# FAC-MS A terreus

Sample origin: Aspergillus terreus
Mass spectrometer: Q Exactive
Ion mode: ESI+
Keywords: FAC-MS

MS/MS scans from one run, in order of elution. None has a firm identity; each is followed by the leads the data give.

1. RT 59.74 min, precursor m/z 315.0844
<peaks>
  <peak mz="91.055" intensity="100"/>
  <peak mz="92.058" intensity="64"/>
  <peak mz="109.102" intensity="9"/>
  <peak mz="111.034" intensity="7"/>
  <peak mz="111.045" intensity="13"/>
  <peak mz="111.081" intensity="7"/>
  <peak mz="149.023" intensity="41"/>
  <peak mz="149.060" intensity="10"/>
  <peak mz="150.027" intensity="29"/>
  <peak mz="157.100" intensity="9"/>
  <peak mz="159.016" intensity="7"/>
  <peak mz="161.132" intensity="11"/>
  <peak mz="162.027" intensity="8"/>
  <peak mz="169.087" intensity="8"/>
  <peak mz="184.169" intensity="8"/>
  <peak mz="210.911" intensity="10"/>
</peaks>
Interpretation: Small ions: 169.087 C9H13O3+, 111.081 C7H11O+, 111.045 C6H7O2+, 109.102 C8H13+.

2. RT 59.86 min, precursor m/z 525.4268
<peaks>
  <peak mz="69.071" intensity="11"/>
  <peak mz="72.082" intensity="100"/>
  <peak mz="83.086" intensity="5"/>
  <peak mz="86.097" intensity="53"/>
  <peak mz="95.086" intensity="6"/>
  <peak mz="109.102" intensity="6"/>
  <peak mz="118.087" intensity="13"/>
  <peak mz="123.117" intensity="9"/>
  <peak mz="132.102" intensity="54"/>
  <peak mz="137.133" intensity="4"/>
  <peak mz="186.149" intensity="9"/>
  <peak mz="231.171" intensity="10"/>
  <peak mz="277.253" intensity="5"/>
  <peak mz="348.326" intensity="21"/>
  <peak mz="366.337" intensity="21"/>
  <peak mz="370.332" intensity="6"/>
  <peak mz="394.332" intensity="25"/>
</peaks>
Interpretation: Small ions: 132.102 C6H14NO2+, 123.117 C9H15+, 118.087 C5H12NO2+, 109.102 C8H13+, 95.086 C7H11+.

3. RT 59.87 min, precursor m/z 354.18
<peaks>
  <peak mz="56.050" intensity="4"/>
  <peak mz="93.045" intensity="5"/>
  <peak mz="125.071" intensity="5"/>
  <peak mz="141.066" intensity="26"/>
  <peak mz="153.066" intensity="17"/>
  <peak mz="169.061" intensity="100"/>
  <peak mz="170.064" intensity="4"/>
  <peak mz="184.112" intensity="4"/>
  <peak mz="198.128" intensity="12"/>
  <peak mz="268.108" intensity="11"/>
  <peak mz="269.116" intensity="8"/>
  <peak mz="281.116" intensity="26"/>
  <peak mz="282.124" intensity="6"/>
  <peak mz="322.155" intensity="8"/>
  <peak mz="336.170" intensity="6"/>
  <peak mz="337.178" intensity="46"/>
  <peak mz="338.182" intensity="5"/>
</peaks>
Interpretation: Small ions: 169.061 C7H9N2O3+, 153.066 C7H9N2O2+, 141.066 C6H9N2O2+, 93.045 C5H5N2+.

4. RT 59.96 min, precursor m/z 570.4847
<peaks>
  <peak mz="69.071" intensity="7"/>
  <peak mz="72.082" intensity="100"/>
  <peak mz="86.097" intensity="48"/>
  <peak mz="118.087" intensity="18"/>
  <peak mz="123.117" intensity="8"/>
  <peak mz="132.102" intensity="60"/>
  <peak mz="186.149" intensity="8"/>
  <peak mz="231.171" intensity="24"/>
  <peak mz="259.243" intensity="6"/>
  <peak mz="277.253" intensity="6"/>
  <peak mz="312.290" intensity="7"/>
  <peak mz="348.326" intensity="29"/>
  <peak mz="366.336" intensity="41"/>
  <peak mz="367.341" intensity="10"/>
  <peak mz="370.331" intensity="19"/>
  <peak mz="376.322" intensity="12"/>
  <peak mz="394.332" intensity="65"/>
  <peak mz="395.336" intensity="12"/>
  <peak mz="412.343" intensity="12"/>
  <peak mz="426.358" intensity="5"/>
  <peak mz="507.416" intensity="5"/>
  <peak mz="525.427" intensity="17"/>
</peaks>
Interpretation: Small ions: 132.102 C6H14NO2+, 123.117 C9H15+, 118.087 C5H12NO2+.

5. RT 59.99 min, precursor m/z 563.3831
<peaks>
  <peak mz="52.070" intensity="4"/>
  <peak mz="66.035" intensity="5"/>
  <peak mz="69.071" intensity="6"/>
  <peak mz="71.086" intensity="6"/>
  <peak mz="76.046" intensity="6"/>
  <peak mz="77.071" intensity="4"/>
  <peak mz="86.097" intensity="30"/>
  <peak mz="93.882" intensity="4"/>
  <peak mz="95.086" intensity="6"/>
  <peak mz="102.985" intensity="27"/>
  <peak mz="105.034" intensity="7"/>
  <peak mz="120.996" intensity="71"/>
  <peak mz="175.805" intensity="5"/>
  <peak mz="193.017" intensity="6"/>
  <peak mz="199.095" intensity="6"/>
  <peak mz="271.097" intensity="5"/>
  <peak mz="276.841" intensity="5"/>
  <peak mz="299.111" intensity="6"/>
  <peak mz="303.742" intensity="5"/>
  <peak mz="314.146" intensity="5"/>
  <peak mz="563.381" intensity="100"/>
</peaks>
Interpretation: Small ions: 95.086 C7H11+, 77.071 C2H9N2O+.

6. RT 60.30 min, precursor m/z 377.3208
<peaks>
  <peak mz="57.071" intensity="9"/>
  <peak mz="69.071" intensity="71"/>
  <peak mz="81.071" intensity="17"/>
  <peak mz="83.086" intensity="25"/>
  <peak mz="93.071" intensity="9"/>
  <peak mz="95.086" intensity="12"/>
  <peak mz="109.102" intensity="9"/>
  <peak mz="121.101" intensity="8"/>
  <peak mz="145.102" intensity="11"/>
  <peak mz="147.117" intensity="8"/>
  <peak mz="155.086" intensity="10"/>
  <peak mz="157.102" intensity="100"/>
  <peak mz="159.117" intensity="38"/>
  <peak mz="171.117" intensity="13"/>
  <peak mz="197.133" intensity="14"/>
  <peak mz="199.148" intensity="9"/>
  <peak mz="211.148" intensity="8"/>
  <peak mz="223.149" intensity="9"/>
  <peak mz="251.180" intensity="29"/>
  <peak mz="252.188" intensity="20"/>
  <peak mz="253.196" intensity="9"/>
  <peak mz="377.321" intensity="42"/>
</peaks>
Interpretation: Small ions: 171.117 C13H15+, 159.117 C12H15+, 157.102 C12H13+, 155.086 C12H11+, 147.117 C11H15+, 145.102 C11H13+, 121.101 C9H13+, 109.102 C8H13+, 95.086 C7H11+.

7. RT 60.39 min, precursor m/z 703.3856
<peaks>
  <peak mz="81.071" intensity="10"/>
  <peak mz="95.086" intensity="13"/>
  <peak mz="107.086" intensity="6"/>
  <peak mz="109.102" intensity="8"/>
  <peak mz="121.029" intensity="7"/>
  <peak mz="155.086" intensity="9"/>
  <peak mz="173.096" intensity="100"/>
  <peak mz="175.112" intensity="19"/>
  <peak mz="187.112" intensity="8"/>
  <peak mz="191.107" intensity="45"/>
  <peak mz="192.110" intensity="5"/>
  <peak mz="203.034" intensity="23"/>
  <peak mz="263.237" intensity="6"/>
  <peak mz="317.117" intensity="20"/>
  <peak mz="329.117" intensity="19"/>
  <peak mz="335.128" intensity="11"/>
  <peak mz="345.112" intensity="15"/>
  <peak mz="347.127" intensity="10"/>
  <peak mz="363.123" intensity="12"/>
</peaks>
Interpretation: Small ions: 155.086 C12H11+, 109.102 C8H13+, 107.086 C8H11+, 95.086 C7H11+.

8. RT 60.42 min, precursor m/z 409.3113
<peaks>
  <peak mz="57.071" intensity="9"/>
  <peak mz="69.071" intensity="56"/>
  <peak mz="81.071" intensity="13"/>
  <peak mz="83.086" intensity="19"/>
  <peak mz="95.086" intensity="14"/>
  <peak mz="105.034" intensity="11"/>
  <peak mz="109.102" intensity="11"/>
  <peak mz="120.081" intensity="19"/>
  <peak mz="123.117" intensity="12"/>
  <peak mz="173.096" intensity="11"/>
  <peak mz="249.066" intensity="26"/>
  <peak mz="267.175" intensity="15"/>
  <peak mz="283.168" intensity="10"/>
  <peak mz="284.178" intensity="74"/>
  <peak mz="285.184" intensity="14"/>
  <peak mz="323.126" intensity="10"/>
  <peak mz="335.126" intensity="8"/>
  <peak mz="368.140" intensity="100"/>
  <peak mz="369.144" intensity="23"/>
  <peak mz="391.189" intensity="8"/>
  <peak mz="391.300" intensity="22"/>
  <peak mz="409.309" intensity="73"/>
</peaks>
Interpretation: Small ions: 123.117 C9H15+, 120.081 C8H10N+, 109.102 C8H13+, 95.086 C7H11+. Often a marker: 120.081 (phenylalanine immonium); isomers are possible.

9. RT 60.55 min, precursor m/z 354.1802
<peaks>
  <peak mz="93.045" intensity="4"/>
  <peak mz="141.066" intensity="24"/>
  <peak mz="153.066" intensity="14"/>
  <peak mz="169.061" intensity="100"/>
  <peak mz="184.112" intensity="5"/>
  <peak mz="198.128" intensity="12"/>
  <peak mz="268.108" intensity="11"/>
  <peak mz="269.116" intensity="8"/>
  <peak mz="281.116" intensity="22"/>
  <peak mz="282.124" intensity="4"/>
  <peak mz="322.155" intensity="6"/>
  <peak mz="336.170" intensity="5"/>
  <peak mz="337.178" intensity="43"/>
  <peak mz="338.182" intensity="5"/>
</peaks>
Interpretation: Small ions: 169.061 C7H9N2O3+, 153.066 C7H9N2O2+, 141.066 C6H9N2O2+.

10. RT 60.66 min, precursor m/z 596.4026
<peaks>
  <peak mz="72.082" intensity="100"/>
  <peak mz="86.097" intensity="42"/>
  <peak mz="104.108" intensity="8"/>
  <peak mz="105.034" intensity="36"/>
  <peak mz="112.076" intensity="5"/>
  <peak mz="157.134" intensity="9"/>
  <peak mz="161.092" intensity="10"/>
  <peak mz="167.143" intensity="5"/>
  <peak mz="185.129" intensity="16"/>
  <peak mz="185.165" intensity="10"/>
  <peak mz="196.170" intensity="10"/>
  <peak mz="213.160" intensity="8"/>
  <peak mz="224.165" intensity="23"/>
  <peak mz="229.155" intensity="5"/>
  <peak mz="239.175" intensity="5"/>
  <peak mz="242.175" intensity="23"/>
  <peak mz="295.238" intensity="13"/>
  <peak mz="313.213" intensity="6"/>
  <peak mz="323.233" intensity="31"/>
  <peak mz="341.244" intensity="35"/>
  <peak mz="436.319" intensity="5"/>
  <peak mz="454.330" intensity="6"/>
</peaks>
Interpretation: Small ions: 161.092 C6H13N2O3+, 157.134 C8H17N2O+, 104.108 C5H14NO+.

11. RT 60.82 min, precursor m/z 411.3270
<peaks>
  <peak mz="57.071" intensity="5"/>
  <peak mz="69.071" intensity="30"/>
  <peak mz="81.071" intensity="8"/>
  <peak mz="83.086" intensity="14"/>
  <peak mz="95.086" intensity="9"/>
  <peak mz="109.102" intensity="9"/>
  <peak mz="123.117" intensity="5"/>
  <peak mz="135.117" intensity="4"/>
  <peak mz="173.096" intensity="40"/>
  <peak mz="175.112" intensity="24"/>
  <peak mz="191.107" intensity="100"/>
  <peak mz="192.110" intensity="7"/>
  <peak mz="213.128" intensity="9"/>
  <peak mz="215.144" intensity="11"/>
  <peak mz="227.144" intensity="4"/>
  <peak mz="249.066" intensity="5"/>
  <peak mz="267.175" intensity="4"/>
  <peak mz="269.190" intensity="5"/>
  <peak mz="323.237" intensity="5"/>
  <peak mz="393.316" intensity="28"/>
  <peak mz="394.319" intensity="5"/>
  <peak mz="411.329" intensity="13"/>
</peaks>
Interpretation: Small ions: 123.117 C9H15+, 109.102 C8H13+, 95.086 C7H11+.

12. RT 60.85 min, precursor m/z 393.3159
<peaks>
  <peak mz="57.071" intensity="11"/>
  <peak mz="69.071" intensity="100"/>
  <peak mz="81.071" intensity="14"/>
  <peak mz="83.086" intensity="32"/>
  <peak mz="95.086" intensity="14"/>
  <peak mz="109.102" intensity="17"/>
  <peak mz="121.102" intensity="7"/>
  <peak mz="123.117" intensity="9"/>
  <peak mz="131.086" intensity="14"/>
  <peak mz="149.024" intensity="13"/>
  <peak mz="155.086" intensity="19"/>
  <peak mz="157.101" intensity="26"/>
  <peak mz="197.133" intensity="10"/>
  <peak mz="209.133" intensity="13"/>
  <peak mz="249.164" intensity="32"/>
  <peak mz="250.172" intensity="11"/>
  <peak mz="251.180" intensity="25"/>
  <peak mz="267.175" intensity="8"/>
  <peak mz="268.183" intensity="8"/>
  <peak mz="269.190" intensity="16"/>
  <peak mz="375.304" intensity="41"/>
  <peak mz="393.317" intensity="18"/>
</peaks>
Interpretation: Small ions: 157.101 C12H13+, 155.086 C12H11+, 131.086 C10H11+, 123.117 C9H15+, 121.102 C9H13+, 109.102 C8H13+, 95.086 C7H11+.

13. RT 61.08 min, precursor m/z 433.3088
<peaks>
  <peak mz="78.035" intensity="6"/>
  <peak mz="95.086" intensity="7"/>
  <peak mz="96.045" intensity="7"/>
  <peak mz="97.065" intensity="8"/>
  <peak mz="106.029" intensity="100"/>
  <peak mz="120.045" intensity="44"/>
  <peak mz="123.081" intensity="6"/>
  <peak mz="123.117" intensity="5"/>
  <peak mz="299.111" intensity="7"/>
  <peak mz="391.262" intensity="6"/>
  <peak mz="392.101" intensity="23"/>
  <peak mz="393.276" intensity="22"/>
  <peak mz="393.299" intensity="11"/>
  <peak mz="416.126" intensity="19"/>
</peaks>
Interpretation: Small ions: 123.117 C9H15+, 123.081 C8H11O+, 97.065 C6H9O+, 96.045 C5H6NO+, 95.086 C7H11+.

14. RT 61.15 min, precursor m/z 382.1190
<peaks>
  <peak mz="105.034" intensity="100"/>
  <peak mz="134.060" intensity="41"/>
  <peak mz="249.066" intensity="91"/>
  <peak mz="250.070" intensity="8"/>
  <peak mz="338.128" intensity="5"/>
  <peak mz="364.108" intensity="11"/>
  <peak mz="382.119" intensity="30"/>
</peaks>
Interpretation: Not annotated.

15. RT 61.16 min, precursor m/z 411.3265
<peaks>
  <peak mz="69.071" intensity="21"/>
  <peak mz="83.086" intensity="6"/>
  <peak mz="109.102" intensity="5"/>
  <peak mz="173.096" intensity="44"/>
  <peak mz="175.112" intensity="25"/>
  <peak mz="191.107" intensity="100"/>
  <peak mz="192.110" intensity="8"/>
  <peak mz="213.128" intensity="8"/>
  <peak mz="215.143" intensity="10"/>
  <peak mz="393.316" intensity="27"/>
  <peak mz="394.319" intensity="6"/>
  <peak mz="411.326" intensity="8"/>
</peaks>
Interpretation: No annotation.

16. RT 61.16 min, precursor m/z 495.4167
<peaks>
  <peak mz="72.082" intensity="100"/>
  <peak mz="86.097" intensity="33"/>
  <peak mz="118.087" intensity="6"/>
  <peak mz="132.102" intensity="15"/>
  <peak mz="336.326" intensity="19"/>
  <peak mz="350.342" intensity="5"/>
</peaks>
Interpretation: Small ions: 132.102 C6H14NO2+, 118.087 C5H12NO2+, 86.097 C5H12N+. Often a marker: 86.097 (leucine or isoleucine immonium); isomers are possible.

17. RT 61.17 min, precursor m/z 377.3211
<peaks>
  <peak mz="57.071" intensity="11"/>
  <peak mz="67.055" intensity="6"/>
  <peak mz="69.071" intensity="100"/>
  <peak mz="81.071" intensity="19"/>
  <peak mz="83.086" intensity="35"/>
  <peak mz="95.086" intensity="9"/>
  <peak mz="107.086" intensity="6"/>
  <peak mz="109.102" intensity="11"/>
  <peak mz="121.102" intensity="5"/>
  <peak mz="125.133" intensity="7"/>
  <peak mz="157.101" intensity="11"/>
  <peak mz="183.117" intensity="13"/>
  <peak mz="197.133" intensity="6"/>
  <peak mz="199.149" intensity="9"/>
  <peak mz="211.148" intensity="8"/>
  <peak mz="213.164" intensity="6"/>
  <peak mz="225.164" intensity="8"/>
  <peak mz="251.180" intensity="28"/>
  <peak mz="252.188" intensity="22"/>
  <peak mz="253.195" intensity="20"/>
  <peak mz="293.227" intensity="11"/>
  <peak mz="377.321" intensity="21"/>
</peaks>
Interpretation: Small ions: 157.101 C12H13+, 125.133 C9H17+, 121.102 C9H13+, 109.102 C8H13+, 107.086 C8H11+, 95.086 C7H11+.

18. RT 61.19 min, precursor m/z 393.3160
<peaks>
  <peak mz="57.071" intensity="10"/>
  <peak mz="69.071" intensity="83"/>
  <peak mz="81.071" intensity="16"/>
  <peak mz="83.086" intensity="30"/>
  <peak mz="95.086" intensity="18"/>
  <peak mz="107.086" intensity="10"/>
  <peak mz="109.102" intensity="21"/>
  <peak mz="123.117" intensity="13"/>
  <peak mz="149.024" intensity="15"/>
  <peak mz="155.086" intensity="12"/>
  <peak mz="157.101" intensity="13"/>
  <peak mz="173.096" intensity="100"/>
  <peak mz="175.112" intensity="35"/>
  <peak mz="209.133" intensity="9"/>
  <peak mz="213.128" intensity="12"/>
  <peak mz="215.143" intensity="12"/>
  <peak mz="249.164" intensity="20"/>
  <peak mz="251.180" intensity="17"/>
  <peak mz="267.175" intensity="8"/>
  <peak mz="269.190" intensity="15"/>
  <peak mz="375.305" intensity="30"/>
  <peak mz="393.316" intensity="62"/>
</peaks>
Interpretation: Small ions: 157.101 C12H13+, 155.086 C12H11+, 123.117 C9H15+, 109.102 C8H13+, 107.086 C8H11+, 95.086 C7H11+.

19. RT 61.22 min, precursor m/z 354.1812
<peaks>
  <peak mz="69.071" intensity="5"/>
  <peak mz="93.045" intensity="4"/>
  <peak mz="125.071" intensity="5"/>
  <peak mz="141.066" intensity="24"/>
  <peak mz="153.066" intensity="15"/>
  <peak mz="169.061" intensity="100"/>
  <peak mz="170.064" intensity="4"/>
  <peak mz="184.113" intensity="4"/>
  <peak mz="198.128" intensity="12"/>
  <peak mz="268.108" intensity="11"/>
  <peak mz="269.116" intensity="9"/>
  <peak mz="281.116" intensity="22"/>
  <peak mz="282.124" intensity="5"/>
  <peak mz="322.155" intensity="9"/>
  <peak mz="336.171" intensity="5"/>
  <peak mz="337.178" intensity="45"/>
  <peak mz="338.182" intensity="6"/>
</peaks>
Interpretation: Small ions: 169.061 C7H9N2O3+, 153.066 C7H9N2O2+, 141.066 C6H9N2O2+, 125.071 C6H9N2O+.

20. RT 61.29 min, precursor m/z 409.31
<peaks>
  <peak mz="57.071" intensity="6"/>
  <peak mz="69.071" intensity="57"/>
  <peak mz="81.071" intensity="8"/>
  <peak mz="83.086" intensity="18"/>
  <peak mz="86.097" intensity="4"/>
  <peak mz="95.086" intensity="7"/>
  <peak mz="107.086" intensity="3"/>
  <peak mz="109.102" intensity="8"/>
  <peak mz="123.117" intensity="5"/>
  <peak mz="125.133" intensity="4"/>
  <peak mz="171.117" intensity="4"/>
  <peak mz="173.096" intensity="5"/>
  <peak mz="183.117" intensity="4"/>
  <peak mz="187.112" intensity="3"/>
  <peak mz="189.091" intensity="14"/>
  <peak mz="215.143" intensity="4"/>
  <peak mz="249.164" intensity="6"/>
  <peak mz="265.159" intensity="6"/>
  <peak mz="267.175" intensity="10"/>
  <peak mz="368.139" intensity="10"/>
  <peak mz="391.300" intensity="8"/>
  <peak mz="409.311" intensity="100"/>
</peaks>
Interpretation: Small ions: 173.096 C12H13O+, 171.117 C13H15+, 125.133 C9H17+, 123.117 C9H15+, 109.102 C8H13+, 107.086 C8H11+, 95.086 C7H11+, 86.097 C5H12N+.

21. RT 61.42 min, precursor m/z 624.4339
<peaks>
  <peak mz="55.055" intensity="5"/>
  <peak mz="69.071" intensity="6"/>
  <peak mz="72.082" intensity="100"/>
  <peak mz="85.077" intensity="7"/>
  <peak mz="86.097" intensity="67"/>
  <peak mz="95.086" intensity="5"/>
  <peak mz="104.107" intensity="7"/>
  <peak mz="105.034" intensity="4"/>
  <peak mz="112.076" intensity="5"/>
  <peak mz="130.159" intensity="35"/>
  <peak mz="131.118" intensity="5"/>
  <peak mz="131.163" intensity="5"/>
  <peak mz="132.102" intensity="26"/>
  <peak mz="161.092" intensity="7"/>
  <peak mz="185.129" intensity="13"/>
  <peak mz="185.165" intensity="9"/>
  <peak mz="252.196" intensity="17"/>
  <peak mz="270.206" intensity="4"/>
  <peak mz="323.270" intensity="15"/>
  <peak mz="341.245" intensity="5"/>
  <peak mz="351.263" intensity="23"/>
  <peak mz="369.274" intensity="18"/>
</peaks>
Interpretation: Small ions: 161.092 C6H13N2O3+, 132.102 C6H14NO2+, 130.159 C8H20N+, 104.107 C5H14NO+, 95.086 C7H11+, 86.097 C5H12N+. Often a marker: 86.097 (leucine or isoleucine immonium); isomers are possible.

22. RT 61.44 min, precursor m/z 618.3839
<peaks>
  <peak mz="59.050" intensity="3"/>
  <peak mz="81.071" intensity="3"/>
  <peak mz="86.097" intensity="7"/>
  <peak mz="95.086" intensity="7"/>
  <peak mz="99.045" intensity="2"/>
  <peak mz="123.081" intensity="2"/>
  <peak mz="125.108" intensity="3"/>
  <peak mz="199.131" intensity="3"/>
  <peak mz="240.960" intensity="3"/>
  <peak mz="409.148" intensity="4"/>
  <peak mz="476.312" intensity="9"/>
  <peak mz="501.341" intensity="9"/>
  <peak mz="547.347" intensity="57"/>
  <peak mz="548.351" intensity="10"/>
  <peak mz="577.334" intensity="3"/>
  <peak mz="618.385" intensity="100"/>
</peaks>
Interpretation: Small ions: 125.108 C7H13N2+, 95.086 C7H11+.
